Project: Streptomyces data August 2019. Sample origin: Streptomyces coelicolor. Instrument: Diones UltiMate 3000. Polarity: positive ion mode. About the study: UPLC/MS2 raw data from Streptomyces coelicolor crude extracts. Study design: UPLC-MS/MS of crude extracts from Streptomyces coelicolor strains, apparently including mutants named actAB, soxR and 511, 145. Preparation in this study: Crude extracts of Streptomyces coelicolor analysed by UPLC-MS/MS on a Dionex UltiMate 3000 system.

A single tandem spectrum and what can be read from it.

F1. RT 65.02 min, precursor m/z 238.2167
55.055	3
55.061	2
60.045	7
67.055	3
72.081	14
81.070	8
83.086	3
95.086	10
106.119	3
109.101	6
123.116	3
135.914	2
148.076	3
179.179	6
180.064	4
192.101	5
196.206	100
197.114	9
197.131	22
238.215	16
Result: Likely formula C15H27NO ([M+H]+, ion C15H28NO+).
Fragment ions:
60.045 C2H6NO+
72.081 C4H10N+
81.070 C6H9+
95.086 C7H11+
109.101 C8H13+
179.179 C13H23+ (loss of C2H5NO)
196.206 C13H26N+ (loss of C2H2O)
238.215 precursor
Possible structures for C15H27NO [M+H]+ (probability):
N-[(2E,4E)-trideca-2,4-dienyl]acetamide, CCCCCCCCC=CC=CCNC(C)=O, p=30%
something else, p=70%
